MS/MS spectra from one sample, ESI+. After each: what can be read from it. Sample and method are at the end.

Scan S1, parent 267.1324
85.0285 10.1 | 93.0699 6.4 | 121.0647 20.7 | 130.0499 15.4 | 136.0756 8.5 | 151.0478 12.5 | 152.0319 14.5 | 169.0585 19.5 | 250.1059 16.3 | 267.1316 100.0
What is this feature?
[M+Na]+ of C11H20N2O4; a weak lead is hexanoylglutamine, CCCCCC(=O)NC(CCC(N)=O)C(=O)O or something close to it. Class: Carboxylic acids and derivatives. Confidence 0.66. It comes off at 132 s.
Possible structures for C11H20N2O4 [M+Na]+ (probability): hexanoylglutamine, CCCCCC(=O)NC(CCC(N)=O)C(=O)O 15% | other 85%
Assigned peaks: m/z 85.0285 C4H5O2+ (C7H15N2NaO2 lost) | m/z 93.0699 C7H9+ (C4H11N2NaO4 lost) | m/z 121.0647 C8H9O+ (C3H11N2NaO3 lost) | m/z 130.0499 C5H8NO3+ (C6H12NNaO lost) | m/z 136.0756 C8H10NO+ (C3H10NNaO3 lost) | m/z 151.0478 C5H8N2NaO2+ (C6H12O2 lost) | m/z 152.0319 C5H7NNaO3+ (C6H13NO lost) | m/z 169.0585 C5H10N2NaO3+ (C6H10O lost) | m/z 250.1059 C11H17NNaO4+ (NH3 lost) | m/z 267.1316 C11H20N2NaO4+ precursor

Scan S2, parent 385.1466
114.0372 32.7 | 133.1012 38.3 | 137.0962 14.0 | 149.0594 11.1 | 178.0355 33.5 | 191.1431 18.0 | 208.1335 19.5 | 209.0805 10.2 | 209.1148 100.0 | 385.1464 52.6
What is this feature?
Best ion formula, uncertain: C16H26NaO9+. Confidence 0.82. It comes off at 131 s.
Assigned peaks: m/z 133.1012 C10H13+ | m/z 137.0962 C9H13O+ | m/z 149.0594 C9H9O2+ | m/z 191.1431 C13H19O+ (C3H7NaO8 lost) | m/z 209.0805 C11H13O4+ (C5H13NaO5 lost) | m/z 209.1148 C10H18NaO3+ (C6H8O6 lost) | m/z 385.1464 C16H26NaO9+ precursor

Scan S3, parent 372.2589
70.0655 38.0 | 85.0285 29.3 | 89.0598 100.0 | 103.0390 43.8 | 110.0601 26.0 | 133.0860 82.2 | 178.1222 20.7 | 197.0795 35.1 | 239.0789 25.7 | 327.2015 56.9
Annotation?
Best ion formula, uncertain: C16H38NO8+. A better scan would help confirm this. Confidence 0.89. It comes off at 131 s.
Assigned peaks: m/z 85.0285 C4H5O2+ | m/z 89.0598 C4H9O2+ | m/z 103.0390 C4H7O3+ | m/z 133.0860 C6H13O3+ | m/z 178.1222 C11H16NO+ (C5H22O7 lost) | m/z 327.2015 C14H31O8+ (C2H7N lost)

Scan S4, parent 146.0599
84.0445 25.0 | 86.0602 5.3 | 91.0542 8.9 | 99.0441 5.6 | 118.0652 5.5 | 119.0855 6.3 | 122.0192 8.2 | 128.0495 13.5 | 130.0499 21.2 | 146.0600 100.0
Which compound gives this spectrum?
Composition C9H8NO+; not identified further. It comes off at 134 s.

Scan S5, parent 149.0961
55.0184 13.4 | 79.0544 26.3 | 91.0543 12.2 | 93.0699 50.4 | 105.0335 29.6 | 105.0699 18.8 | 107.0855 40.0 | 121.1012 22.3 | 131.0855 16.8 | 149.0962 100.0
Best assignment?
Mass differences fit H2O to 131.0855, CO to 121.1012, C2H2O to 107.0855. Small ions: 131.0855 C10H11+, 121.1012 C9H13+, 107.0855 C8H11+, 105.0699 C8H9+, 93.0699 C7H9+, 91.0543 C7H7+, 79.0544 C6H7+, 55.0184 C3H3O+. Possible markers: 91.0543 (benzyl or tropylium). It comes off at 132 s.

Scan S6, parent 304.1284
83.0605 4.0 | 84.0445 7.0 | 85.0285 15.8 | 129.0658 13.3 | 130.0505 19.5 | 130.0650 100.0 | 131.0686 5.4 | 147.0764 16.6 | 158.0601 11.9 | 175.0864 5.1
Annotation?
[M+H]+ of C15H17N3O4, probably indol-3-ylacetylglutamine, NC(=O)CCC(NC(=O)Cc1c[nH]c2ccccc12)C(=O)O. Class: Carboxylic acids and derivatives. Confidence 0.72. It comes off at 131 s.
Possible structures for C15H17N3O4 [M+H]+ (probability): indol-3-ylacetylglutamine, NC(=O)CCC(NC(=O)Cc1c[nH]c2ccccc12)C(=O)O 72% | other 28%
Assigned peaks: m/z 83.0605 C4H7N2+ | m/z 84.0445 C4H6NO+ | m/z 85.0285 C4H5O2+ | m/z 129.0658 C5H9N2O2+ (C10H9NO2 lost) | m/z 130.0505 C5H8NO3+ (piece *C(CCC(N)=O)C(=O)O) | m/z 130.0650 C9H8N+ indolylmethyl (quinolinium) | m/z 147.0764 C5H11N2O3+ (piece *NC(CCC(N)=O)C(=O)O) | m/z 158.0601 C10H8NO+ (piece *C(=O)Cc1c[nH]c2ccccc12) | m/z 175.0864 C10H11N2O+ (piece *NC(=O)Cc1c[nH]c2ccccc12)

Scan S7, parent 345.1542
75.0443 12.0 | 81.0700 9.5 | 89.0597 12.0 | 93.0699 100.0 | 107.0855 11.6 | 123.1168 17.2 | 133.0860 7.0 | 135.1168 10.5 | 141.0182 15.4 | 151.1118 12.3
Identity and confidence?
Best ion formula, uncertain: C16H25O8+. Confidence 0.83. It comes off at 132 s.
Assigned peaks: m/z 75.0443 C3H7O2+ | m/z 81.0700 C6H9+ | m/z 89.0597 C4H9O2+ | m/z 93.0699 C7H9+ | m/z 107.0855 C8H11+ | m/z 123.1168 C9H15+ | m/z 133.0860 C6H13O3+ | m/z 135.1168 C10H15+ | m/z 141.0182 C6H5O4+ | m/z 151.1118 C10H15O+ (C6H10O7 lost)

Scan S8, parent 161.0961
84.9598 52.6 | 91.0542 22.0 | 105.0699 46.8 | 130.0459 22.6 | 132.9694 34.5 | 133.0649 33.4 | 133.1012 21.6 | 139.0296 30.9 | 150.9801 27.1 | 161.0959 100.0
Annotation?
Best ion formula, uncertain: C11H13O+. Possibly formed in the source. It comes off at 131 s.

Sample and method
Organism: Homo sapiens
Acquired on: Q Exactive
Study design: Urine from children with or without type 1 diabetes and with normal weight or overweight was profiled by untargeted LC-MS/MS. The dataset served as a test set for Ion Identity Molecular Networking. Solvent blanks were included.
Material: urine
Method: C18 RP-UHPLC, positive mode, Q Exactive
Title: IIN - Seed Urine Data
Tags: Urine, Diabetes, Human
Repository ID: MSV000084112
